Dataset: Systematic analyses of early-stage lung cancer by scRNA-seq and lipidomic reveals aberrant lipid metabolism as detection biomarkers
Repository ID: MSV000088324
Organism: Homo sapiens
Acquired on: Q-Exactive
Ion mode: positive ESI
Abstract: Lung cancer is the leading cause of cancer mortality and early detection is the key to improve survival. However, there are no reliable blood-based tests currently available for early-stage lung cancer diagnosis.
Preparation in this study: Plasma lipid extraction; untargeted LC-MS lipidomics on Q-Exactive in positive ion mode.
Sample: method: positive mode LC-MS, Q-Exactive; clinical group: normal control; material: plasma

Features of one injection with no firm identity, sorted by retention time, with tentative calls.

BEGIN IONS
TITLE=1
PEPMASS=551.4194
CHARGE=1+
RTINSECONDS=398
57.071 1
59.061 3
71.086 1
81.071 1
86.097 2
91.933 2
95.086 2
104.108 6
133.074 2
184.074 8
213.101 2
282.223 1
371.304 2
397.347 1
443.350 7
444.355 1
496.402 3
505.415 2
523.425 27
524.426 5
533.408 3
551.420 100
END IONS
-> Ion formula probably C28H60N2O6P+.
Peak assignments: 59.061: C2H7N2+; 86.097: C5H12N+; 95.086: C7H11+; 104.108: C5H14NO+; 184.074: C5H15NO4P+; 213.101: C6H18N2O4P+; 505.415: C27H58N2O4P+ (loss of CH2O2); 523.425: C27H60N2O5P+ (loss of CO); 533.408: C28H58N2O5P+ (loss of H2O); 551.420: precursor
Candidates for C28H59N2O6P [M+H]+, with the chance of each: CCCCCCCCCCCCCCCCCC(=O)NCC(COP(=O)([O-])OCC[N+](C)(C)C)OCC 0.17; none of these 0.83

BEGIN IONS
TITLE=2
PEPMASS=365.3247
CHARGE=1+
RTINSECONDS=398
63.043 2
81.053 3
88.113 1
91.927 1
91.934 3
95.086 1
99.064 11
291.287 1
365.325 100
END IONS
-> Low-mass fragments fit 95.086 C7H11+, 88.113 C5H14N+.

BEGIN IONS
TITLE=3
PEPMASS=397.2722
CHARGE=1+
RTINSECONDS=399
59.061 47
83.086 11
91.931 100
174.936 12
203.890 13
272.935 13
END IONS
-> Composition C21H42KO4+; not identified further. Another ion of the same compound would help confirm this. Some main peaks are unassigned, so the spectrum may be mixed.

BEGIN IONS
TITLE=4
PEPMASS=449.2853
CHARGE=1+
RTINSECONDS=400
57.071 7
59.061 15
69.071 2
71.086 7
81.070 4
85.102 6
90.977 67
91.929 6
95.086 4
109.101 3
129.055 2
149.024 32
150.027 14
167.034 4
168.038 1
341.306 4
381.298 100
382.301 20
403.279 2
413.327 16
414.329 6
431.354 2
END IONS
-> Low-mass fragments fit 85.102 C6H13+, 71.086 C5H11+, 59.061 C2H7N2+, 57.071 C4H9+.

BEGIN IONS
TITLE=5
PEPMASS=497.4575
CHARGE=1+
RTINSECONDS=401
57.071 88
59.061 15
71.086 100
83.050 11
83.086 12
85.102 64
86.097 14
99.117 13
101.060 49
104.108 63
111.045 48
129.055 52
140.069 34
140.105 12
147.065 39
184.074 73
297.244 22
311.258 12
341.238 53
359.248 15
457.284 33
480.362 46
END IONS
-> Low-mass fragments fit 104.108 C5H14NO+, 99.117 C7H15+, 86.097 C5H12N+, 85.102 C6H13+, 83.086 C6H11+, 71.086 C5H11+, 59.061 C2H7N2+, 57.071 C4H9+. Possible markers: 104.108 (choline).

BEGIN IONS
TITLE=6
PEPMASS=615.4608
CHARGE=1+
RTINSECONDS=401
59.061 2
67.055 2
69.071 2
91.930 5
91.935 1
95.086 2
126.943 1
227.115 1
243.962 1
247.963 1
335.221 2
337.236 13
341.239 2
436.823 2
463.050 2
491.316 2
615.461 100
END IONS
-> Ion formula probably C36H64NaO6+. This scan alone may not settle the call.
Peak assignments: 67.055: C5H7+; 69.071: C5H9+; 95.086: C7H11+; 337.236: C18H34NaO4+; 615.461: precursor

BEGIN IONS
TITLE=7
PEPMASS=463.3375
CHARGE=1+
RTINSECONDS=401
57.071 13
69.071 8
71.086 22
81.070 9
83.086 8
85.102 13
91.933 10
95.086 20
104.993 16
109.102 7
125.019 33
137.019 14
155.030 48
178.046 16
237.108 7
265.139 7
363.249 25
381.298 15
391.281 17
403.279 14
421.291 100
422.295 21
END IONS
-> Mass differences fit C3H6 to 421.291. Low-mass fragments fit 109.102 C8H13+, 95.086 C7H11+, 85.102 C6H13+, 83.086 C6H11+, 81.070 C6H9+, 71.086 C5H11+, 69.071 C5H9+, 57.071 C4H9+.

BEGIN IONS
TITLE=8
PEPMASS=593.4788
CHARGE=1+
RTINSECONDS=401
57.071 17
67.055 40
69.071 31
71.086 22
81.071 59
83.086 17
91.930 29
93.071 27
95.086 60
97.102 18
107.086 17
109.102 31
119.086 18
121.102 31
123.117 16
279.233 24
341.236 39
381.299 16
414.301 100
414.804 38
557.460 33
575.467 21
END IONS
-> Ion formula probably C36H65O6+. This scan alone may not settle the call.
Peak assignments: 57.071: C4H9+; 67.055: C5H7+; 69.071: C5H9+; 71.086: C5H11+; 81.071: C6H9+; 83.086: C6H11+; 93.071: C7H9+; 95.086: C7H11+; 97.102: C7H13+; 107.086: C8H11+; 109.102: C8H13+; 119.086: C9H11+; 121.102: C9H13+; 123.117: C9H15+; 279.233: C18H31O2+; 341.236: C19H33O5+; 381.299: C23H41O4+; 557.460: C36H61O4+ (loss of 2 H2O); 575.467: C36H63O5+ (loss of H2O)
